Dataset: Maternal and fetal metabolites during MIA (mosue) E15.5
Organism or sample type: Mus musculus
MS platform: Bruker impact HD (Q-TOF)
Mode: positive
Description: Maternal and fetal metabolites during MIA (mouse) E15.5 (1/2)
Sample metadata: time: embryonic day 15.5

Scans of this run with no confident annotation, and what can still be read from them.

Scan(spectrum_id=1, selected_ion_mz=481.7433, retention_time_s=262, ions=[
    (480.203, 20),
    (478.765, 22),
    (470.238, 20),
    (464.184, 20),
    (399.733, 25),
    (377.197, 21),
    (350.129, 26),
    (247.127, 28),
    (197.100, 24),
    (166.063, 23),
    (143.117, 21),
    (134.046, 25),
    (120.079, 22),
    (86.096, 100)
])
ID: Small ions: 86.096 C5H12N+. Often a marker: 86.096 (leucine or isoleucine immonium); isomers are possible.

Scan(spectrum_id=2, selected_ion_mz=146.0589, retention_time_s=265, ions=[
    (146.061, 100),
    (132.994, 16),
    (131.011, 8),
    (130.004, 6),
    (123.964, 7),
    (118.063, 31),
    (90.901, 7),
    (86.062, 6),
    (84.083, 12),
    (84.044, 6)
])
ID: Mass differences fit CO to 118.063. Small ions: 84.044 C4H6NO+. Often a marker: 84.044 (glutamate or glutamine fragment); isomers are possible.

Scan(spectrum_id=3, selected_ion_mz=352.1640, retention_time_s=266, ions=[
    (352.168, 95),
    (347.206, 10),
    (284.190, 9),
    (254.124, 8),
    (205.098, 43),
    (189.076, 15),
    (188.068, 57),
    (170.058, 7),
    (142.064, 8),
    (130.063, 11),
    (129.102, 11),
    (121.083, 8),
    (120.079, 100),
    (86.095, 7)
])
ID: Small ions: 142.064 C10H8N+, 129.102 C6H13N2O+, 86.095 C5H12N+.

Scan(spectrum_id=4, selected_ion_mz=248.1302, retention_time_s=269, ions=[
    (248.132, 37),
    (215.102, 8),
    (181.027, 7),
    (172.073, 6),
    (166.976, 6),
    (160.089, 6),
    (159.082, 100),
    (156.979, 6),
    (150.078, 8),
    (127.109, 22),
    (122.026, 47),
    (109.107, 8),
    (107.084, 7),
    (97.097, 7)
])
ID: Tentative formulas, best first: C11H22NO3S+ (score 0.09, explains 34%).

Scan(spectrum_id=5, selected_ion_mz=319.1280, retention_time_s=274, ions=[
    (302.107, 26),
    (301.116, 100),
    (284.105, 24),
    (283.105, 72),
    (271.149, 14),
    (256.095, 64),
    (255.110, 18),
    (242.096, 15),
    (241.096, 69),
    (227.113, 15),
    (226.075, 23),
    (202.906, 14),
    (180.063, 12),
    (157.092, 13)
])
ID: Best ion formula, uncertain: C16H19N2O5+. Confidence 0.69.
Fragment ions: 180.063: C9H10NO3+; 241.096: C14H13N2O2+ (loss of C2H6O3); 255.110: C15H15N2O2+ (loss of CH2O2 + H2O); 256.095: C15H14NO3+ (loss of CH5NO2); 283.105: C16H15N2O3+ (loss of 2 H2O); 301.116: C16H17N2O4+ (loss of H2O)

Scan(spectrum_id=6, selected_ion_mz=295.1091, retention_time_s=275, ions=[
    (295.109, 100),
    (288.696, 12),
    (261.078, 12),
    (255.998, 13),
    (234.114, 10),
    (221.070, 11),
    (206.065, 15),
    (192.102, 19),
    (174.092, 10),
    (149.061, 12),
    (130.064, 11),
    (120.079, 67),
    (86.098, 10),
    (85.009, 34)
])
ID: Small ions: 130.064 C9H8N+. Often a marker: 130.064 (indole methylene); isomers are possible.

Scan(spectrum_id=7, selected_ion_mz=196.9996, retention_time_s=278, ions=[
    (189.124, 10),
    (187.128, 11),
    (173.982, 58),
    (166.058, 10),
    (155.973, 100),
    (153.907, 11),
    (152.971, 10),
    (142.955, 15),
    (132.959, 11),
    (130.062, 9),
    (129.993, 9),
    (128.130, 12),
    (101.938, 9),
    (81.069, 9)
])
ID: Reads as inorganic or metal-containing ion. This scan alone may not settle the call. Confidence 0.76.

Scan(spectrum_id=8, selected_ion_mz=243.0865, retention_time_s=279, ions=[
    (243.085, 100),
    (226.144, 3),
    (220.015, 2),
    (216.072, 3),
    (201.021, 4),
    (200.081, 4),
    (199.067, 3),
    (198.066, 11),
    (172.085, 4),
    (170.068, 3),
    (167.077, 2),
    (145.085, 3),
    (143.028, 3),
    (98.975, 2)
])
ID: The ion is C12H11N4O2+.

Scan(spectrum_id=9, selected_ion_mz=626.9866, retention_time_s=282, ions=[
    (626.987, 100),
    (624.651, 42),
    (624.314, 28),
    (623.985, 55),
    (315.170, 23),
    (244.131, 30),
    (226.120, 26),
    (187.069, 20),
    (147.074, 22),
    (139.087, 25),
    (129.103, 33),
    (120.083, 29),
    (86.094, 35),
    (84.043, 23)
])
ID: Small ions: 129.103 C6H13N2O+.

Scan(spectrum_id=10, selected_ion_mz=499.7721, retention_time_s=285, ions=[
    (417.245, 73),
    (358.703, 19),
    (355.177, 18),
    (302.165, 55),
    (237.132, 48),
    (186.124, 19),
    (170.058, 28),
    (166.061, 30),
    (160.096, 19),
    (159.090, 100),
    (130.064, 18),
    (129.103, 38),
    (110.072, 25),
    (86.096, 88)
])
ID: Small ions: 159.090 C10H11N2+, 129.103 C6H13N2O+, 86.096 C5H12N+. Often a marker: 159.090 (tryptophan immonium), 86.096 (leucine or isoleucine immonium); isomers are possible.

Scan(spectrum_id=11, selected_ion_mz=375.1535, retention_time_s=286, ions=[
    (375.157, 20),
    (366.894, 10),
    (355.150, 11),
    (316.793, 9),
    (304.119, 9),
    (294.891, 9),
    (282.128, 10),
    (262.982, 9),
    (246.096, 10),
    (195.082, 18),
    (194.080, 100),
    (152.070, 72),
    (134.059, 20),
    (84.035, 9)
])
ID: Best ion formula, uncertain: C19H23N2O6+. Confidence 0.61.
Fragment ions: 134.059: C8H8NO+; 152.070: C8H10NO2+; 194.080: C10H12NO3+; 246.096: C10H16NO6+

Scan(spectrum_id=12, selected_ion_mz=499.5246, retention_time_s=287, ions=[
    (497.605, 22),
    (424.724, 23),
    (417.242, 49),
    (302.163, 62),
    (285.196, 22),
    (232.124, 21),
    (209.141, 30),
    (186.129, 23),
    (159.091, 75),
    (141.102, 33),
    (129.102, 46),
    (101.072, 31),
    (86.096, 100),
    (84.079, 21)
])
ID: Small ions: 129.102 C6H13N2O+, 86.096 C5H12N+. Often a marker: 86.096 (leucine or isoleucine immonium); isomers are possible.

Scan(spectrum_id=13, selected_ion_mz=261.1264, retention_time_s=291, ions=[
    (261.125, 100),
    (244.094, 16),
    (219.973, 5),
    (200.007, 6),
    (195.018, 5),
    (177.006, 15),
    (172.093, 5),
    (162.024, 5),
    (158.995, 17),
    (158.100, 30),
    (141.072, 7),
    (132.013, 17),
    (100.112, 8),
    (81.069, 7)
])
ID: Small ions: 100.112 C6H14N+, 81.069 C6H9+.

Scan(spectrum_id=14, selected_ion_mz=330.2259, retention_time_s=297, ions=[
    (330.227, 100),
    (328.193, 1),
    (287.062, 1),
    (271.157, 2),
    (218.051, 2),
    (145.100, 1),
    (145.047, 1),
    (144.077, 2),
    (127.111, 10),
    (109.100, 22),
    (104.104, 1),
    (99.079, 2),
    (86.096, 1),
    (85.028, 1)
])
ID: Best ion formula, uncertain: C17H32NO5+. Confidence 0.70.
Fragment ions: 85.028: C4H5O2+; 86.096: C5H12N+; 99.079: C6H11O+; 109.100: C8H13+; 127.111: C8H15O+; 145.100: C11H13+; 330.227: precursor

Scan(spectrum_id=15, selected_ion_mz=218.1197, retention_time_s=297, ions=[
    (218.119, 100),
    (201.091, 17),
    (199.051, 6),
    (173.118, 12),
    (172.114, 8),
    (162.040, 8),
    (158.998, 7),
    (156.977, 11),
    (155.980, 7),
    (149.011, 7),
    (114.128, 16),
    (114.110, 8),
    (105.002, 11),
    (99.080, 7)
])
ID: Best ion formula, uncertain: C10H20NO2S+. This spectrum alone may not be enough to confirm it.

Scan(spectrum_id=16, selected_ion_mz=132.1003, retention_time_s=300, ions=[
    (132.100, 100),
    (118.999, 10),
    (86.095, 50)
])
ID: [M+H]+ of C6H13NO2; a weak lead is Leucine, CC(C)CC(N)C(=O)O or something close to it. This scan alone may not settle the call. Confidence 0.55.
Ranked candidates for C6H13NO2 [M+H]+: Leucine, CC(C)CC(N)C(=O)O 0.55; Isoleucine, CCC(C)C(N)C(=O)O 0.04; none of these 0.41
Fragment ions: 86.095: C5H12N+ (loss of CH2O2); 132.100: precursor

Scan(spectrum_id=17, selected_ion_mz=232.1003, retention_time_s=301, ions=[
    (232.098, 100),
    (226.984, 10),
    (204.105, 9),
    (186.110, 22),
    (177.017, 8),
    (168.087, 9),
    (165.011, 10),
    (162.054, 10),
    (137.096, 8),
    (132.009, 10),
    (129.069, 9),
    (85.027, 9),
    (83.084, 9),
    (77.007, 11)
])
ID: Mass differences fit CO to 204.105. Small ions: 137.096 C9H13O+, 83.084 C6H11+.

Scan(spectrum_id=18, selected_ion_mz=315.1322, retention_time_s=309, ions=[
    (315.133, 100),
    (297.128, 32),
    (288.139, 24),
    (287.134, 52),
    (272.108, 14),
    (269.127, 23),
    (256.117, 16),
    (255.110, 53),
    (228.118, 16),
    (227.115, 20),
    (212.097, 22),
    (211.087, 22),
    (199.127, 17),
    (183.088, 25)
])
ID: C17H19N2O4+; most likely C17H18N2O4 as [M+H]+. No structure assigned.

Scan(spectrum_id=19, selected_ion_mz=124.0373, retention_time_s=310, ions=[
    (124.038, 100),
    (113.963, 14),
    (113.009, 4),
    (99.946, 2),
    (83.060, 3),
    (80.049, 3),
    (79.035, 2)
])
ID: Small ions: 80.049 C5H6N+.

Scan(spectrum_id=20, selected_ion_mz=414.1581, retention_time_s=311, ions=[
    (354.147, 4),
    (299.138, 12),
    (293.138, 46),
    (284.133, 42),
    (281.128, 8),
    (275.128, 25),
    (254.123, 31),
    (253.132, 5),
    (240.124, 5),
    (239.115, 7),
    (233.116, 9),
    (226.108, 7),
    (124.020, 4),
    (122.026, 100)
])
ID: Unknown.

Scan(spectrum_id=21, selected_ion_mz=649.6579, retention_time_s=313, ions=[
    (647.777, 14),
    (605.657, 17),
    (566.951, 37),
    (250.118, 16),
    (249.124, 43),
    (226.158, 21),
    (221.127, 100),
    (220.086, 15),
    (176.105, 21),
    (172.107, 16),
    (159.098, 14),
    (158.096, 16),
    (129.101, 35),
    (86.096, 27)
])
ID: Small ions: 158.096 C11H12N+, 86.096 C5H12N+. Often a marker: 86.096 (leucine or isoleucine immonium); isomers are possible.

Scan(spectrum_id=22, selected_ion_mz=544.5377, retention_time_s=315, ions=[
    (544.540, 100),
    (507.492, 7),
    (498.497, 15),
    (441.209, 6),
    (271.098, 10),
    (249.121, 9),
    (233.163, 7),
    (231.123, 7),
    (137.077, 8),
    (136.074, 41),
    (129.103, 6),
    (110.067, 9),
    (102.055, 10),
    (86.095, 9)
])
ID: Mass differences fit C2H6O to 498.497. Small ions: 102.055 C4H8NO2+, 86.095 C5H12N+. Often a marker: 86.095 (leucine or isoleucine immonium); isomers are possible.

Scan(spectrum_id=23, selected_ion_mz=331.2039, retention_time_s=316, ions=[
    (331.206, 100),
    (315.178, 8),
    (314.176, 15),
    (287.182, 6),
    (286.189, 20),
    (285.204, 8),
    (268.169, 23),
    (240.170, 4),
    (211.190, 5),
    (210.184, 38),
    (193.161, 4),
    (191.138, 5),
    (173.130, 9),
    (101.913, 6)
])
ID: Mass differences fit NH3 to 314.176.

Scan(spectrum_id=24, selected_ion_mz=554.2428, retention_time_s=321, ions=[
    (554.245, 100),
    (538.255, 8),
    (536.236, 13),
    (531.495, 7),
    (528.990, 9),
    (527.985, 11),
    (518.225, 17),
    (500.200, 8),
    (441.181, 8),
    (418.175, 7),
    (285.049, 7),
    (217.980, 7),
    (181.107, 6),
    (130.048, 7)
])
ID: No confident match or formula.

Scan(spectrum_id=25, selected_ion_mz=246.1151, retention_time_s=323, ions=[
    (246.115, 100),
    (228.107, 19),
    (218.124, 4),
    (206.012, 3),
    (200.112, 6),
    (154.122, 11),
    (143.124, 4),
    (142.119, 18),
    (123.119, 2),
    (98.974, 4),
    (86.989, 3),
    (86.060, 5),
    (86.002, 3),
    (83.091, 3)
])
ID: Small ions: 86.060 C4H8NO+.

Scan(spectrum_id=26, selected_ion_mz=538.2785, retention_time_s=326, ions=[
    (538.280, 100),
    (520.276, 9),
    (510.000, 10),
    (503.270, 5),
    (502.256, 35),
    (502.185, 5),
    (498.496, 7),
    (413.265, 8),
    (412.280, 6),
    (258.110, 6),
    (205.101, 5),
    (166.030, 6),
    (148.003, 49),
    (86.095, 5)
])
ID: [M+Na]+ of C26H45NO7S; a weak lead is Taurocholic acid, CC(CCC(=O)NCCS(=O)(=O)O)C1CCC2C3C(O)CC4CC(O)CCC4(C)C3CC(O)C12C or something close to it. Class: Steroids and steroid derivatives. Confidence 0.58.
Fragment ions: 86.095: C5H12N+; 538.280: precursor

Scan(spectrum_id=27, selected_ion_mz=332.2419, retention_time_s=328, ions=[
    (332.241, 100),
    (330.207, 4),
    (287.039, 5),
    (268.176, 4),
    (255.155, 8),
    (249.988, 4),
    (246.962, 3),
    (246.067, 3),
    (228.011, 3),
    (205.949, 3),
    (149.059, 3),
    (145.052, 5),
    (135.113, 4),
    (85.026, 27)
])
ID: The ion is C17H34NO5+. This scan alone may not settle the call.

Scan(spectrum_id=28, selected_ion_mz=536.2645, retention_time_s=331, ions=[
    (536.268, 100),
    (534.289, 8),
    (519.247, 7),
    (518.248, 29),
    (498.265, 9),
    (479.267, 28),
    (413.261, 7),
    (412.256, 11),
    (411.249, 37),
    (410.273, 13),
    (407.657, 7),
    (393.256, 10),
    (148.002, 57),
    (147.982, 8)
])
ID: Tentative formulas, best first: C26H43NNaO7S+ (score 0.08, explains 73%).

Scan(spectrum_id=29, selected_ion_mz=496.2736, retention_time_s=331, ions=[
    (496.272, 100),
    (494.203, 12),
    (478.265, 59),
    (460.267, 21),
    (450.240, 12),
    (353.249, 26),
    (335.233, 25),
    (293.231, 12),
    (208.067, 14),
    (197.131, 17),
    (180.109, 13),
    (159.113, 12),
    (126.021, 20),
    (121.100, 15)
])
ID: Best ion formula, uncertain: C26H42NO6S+. This ion alone may not settle the call. Confidence 0.50.
Fragment ions: 121.100: C9H13+; 126.021: C2H8NO3S+; 197.131: C15H17+; 293.231: C15H33O5+; 335.233: C24H31O+; 353.249: C21H37O2S+; 496.272: precursor
